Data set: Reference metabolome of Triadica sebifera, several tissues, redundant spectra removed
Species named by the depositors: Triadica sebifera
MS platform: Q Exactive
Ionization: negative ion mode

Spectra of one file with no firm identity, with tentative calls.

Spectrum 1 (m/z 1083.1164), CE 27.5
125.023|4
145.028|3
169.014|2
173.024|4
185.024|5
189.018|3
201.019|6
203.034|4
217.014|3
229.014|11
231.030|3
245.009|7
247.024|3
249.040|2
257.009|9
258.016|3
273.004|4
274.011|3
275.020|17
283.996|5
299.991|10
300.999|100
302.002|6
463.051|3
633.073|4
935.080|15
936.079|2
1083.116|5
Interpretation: [M-H]- of C46H36O31; a weak lead is O=C(OC1OC2COC(=O)c3cc(O)c(O)c(O)c3-c3c(cc(O)c(O)c3O)C(=O)OC3C2OC(=O)C24CC5(O)OC6(OCC(O)C6O)C2OC2(O)C4c4c(cc(O)c(O)c4OC52O)C(=O)OC13)c1cc(O)c(O)c(O)c1 or something close to it.
Peak assignments: 1083.116 = C46H35O31- precursor; 935.080 = C41H27O26-; 275.020 = C13H7O7-

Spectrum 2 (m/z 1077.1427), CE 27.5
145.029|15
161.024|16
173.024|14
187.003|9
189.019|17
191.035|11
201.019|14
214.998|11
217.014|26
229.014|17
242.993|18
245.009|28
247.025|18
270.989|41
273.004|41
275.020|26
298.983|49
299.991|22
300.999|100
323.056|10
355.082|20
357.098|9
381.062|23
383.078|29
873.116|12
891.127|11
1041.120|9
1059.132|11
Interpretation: Best ion formula, uncertain: C48H37O29-.
Peak assignments: 1059.132 = C48H35O28- (H2O lost); 1041.120 = C48H33O27- (2 H2O lost); 891.127 = C41H31O23-; 873.116 = C41H29O22-; 383.078 = C20H15O8-; 381.062 = C20H13O8-; 357.098 = C19H17O7-; 355.082 = C19H15O7-; 323.056 = C18H11O6-; 275.020 = C13H7O7-; 247.025 = C12H7O6-; 191.035 = C10H7O4-; 161.024 = C9H5O3-; 145.029 = C9H5O2-

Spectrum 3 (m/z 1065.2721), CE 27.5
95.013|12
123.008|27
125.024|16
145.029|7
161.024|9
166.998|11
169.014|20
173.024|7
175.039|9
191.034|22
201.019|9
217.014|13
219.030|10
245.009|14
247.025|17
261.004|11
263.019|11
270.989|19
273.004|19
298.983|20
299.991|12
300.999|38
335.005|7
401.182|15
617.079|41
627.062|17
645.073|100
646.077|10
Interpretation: Best ion formula, uncertain: C47H53O28-.
Peak assignments: 645.073 = C28H21O18-; 627.062 = C28H19O17-; 617.079 = C27H21O17-; 401.182 = C19H29O9-; 263.019 = C12H7O7-; 247.025 = C12H7O6-; 219.030 = C11H7O5-; 191.034 = C10H7O4-; 175.039 = C10H7O3-; 169.014 = C7H5O5-; 145.029 = C9H5O2-

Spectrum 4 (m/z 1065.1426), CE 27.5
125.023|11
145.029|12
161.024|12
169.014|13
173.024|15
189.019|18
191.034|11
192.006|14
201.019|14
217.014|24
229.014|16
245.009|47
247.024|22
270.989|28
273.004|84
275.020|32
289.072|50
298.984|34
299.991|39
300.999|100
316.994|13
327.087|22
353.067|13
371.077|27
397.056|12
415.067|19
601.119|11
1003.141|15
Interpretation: Best ion formula, uncertain: C47H37O29-.
Peak assignments: 1003.141 = C46H35O26- (CH2O3 lost); 601.119 = C28H25O15-; 415.067 = C20H15O10-; 397.056 = C20H13O9-; 371.077 = C19H15O8-; 353.067 = C19H13O7-; 327.087 = C18H15O6-; 289.072 = C15H13O6-; 275.020 = C13H7O7-; 247.024 = C12H7O6-; 191.034 = C10H7O4-; 169.014 = C7H5O5-; 161.024 = C9H5O3-; 145.029 = C9H5O2-

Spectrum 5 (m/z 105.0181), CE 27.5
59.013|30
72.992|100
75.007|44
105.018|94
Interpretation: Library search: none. No confident formula. Mass differences fit CH2O to 75.007, CH4O to 72.992, CH2O2 to 59.013.

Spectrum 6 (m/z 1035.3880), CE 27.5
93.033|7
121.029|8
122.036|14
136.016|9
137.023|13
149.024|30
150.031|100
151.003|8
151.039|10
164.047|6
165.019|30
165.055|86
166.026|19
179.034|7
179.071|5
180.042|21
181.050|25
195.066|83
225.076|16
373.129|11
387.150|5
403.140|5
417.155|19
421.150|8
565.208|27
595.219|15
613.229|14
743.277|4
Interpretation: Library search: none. No confident formula. By mass alone: 166.026 C6H4N3O3-, 150.031 C6H4N3O2-, 122.036 C5H4N3O-.

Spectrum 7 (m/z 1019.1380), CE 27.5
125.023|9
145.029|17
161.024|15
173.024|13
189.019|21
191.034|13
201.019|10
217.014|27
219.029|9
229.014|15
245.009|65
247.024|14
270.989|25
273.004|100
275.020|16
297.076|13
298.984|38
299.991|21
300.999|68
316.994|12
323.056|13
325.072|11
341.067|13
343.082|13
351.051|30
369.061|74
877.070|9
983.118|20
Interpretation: Best ion formula, uncertain: C46H35O27-.
Peak assignments: 983.118 = C46H31O25- (2 H2O lost); 369.061 = C19H13O8-; 351.051 = C19H11O7-; 343.082 = C18H15O7-; 341.067 = C18H13O7-; 325.072 = C18H13O6-; 323.056 = C18H11O6-; 275.020 = C13H7O7-; 247.024 = C12H7O6-; 219.029 = C11H7O5-; 191.034 = C10H7O4-; 161.024 = C9H5O3-; 145.029 = C9H5O2-

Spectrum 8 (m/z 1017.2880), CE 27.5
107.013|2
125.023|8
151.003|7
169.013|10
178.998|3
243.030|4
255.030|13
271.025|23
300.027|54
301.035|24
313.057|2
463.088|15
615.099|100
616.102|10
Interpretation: [M-H]- of C47H54O25; a weak lead is CC1OC(OC2C(Oc3c(-c4ccc(O)cc4)oc4cc(O)cc(O)c4c3=O)OC(COC3OC(C)C(O)C(OC4OCC(O)C(O)C4O)C3O)C(OC(=O)C=Cc3ccc(O)cc3)C2O)C(O)C(O)C1O or something close to it.
Peak assignments: 615.099 = C28H23O16-; 463.088 = C21H19O12-; 301.035 = C15H9O7-; 300.027 = C15H8O7-•

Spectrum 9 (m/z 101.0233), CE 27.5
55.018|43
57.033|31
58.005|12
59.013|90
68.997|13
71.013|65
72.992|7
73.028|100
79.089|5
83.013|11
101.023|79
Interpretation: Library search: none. No confident formula. Mass differences fit CO to 73.028, CH2O to 71.013, C2H2O to 59.013, CH2O2 to 55.018.

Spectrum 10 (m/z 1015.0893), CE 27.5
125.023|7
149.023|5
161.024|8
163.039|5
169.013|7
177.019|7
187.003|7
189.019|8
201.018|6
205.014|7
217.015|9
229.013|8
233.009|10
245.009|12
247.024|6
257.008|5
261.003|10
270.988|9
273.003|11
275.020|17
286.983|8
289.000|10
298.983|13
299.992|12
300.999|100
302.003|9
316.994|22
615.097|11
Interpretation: Best ion formula, uncertain: C42H31O30-. Likely class: Tannins.
Peak assignments: 275.020 = C13H7O7-; 177.019 = C9H5O4-; 163.039 = C9H7O3-

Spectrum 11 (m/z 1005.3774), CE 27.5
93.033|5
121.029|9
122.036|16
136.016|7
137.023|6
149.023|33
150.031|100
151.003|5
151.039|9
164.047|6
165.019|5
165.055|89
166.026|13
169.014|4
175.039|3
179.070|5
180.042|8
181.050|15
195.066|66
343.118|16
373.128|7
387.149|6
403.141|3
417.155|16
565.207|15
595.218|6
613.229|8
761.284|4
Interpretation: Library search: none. No confident formula. By mass alone: 166.026 C6H4N3O3-, 150.031 C6H4N3O2-, 122.036 C5H4N3O-.

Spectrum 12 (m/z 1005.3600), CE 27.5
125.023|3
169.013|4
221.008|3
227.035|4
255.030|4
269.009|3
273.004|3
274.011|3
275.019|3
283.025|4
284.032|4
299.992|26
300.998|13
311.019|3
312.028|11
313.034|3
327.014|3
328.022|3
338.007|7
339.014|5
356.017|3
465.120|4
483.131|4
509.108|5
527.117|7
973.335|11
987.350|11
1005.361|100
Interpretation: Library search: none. No confident formula. Mass differences fit H2O to 987.350, CH4O to 973.335.

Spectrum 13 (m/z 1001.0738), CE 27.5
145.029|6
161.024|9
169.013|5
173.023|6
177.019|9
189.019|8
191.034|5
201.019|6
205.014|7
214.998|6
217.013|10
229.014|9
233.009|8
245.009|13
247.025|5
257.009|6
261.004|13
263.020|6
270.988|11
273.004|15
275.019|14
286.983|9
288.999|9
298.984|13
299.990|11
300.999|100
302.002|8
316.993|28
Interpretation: Best ion formula, uncertain: C41H29O30-. Likely class: Tannins.
Peak assignments: 275.019 = C13H7O7-; 263.020 = C12H7O7-; 247.025 = C12H7O6-; 177.019 = C9H5O4-
